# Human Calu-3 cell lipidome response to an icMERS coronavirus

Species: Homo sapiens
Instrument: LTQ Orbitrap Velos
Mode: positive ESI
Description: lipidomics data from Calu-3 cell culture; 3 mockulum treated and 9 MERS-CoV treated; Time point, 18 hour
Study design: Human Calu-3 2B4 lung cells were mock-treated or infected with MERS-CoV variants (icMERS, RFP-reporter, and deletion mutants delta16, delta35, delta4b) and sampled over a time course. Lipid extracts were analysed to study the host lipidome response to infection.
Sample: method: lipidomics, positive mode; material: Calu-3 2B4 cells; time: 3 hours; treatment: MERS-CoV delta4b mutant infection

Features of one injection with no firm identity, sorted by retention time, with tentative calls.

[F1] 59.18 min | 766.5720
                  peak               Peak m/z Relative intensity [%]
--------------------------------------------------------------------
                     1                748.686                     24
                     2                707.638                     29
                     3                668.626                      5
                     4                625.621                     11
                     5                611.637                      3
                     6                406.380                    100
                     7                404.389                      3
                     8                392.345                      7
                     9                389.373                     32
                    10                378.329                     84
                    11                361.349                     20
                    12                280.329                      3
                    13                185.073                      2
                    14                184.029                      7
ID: Best ion formula, uncertain: C44H81NO7P+. Likely class: Glycerophospholipids. A better scan would help confirm this. Confidence 0.84.

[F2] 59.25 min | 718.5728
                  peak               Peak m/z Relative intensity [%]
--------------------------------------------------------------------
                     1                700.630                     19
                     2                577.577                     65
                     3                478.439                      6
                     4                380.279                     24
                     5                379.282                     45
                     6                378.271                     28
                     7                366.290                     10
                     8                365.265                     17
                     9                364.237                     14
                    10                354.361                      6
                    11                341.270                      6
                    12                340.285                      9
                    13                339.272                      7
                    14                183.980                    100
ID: Best ion formula, uncertain: C40H81NO7P+. A better scan would help confirm this.

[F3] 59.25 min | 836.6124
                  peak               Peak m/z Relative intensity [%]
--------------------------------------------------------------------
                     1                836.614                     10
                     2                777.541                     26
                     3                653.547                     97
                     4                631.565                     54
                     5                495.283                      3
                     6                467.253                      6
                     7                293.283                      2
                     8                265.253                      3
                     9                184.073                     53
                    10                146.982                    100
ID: C46H88NNaO8P+; most likely C46H88NO8P as [M+Na]+. No structure assigned. A better scan would help confirm this. Confidence 0.81.
Fragment ions: 146.982 C2H5NaO4P+; 467.253 C23H41NaO6P+; 777.541 C43H79NaO8P+; 836.614 C46H88NNaO8P+ (precursor)

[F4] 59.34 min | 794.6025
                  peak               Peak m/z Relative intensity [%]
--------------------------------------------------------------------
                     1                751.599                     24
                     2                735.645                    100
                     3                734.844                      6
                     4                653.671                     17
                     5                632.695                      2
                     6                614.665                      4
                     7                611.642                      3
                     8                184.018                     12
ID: Best ion formula, uncertain: C46H85NO7P+. Some main peaks are unassigned, so the spectrum may be mixed.

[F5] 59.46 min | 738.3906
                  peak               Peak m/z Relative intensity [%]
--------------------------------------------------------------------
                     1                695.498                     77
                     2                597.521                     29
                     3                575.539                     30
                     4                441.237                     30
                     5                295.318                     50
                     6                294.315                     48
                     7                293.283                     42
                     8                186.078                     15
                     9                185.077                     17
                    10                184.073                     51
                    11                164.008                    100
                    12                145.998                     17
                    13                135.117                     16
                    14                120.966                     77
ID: By mass alone: 135.117 C10H15+. No confident formula. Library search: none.

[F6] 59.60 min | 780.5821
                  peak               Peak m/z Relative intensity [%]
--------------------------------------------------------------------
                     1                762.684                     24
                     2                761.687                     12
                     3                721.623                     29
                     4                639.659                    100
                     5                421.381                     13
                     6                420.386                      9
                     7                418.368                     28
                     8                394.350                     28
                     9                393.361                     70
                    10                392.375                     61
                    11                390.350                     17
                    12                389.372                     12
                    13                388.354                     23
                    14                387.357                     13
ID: Best ion formula, uncertain: C45H81NO7P+. What was isolated is the M+2 isotope of that ion.

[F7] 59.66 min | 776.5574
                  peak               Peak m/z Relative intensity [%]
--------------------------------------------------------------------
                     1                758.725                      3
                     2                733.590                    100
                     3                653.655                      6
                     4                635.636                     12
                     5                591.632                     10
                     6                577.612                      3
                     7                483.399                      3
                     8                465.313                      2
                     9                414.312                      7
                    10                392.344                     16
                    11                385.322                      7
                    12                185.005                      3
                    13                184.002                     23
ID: Best ion formula, uncertain: C45H79NO7P+. A better scan would help confirm this.

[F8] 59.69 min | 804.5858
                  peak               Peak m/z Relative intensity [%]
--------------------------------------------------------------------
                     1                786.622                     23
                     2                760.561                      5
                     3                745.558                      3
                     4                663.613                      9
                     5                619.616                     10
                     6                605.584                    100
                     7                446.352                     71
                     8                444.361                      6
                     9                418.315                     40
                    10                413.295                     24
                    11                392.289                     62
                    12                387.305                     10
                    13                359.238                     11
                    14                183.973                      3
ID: Best ion formula, uncertain: C47H83NO7P+. Likely class: Glycerophospholipids. A better scan would help confirm this. Confidence 0.84.
Fragment ions: 359.238 C26H31O+; 387.305 C29H39+; 444.361 C25H51NO3P+; 605.584 C40H77O3+; 619.616 C45H79+; 760.561 C45H79NO6P+
